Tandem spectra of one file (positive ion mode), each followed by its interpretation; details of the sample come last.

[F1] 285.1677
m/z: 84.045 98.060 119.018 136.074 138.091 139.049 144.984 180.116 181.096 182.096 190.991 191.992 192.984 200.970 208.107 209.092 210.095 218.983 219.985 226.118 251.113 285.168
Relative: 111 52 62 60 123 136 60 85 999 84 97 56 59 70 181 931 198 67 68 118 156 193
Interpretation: Best ion formula, uncertain: C11H21N6O3+. (p = 0.54). Eluted at 0.7 min.
Candidates for C11H20N6O3 [M+H]+, with the chance of each: N=C(N)NCCCC1NC(=O)C(CCC(N)=O)NC1=O (in silico) 0.17; something else 0.83

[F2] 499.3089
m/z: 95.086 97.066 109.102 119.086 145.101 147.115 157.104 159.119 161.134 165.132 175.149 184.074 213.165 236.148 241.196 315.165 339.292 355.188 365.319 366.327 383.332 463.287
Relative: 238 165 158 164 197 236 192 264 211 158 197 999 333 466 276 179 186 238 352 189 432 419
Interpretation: Precursor loses 2 H2O to 463.287. By mass alone: 145.101 C11H13+, 95.086 C7H11+. Eluted at 6.8 min.

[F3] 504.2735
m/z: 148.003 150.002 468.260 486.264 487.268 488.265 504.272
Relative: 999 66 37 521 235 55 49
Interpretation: Best ion formula, uncertain: C26H43NNaO5S+. (p = 0.78). Eluted at 6.0 min.
Candidates for C26H43NO5S [M+Na]+, with the chance of each: CC(CCC(=O)NCCS(=O)(=O)O)C1CCC2C3CC=C4CC(O)CCC4(C)C3CCC12C 0.17; something else 0.83

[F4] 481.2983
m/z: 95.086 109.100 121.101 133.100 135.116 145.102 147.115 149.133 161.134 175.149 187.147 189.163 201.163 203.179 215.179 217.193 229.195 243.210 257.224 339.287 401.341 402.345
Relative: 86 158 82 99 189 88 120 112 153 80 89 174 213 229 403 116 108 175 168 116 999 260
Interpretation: Ion C27H45O5S+, likely [M+H-2H2O]+ of C27H48O7S; structure open. (p = 0.82). Eluted at 6.9 min.

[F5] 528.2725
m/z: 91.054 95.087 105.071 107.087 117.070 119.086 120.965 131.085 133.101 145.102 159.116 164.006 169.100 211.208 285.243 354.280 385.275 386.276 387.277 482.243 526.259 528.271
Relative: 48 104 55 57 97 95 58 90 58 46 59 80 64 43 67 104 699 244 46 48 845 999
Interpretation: Peaks explained: 385.275 C25H37O3+, 354.280 C24H36NO+, 119.086 C9H11+, 117.070 C9H9+. Best ion formula, uncertain: C26H43NO8P+. Eluted at 6.5 min.

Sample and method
Organism: Kyphosus hawaiiensis
MS platform: maXis
Preparation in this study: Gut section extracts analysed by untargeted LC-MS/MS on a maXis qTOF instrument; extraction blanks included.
Study design: Untargeted metabolomics of gut sections from Kyphosus fish fed monodiets of seaweeds (Sargassum, Gracilaria or a mixture) in captivity, compared with wild-caught fish. The design compares diets and gut sections.
Sample: setting: farmed; material: stomach; treatment: mixed Sargassum and Gracilaria diet
Study: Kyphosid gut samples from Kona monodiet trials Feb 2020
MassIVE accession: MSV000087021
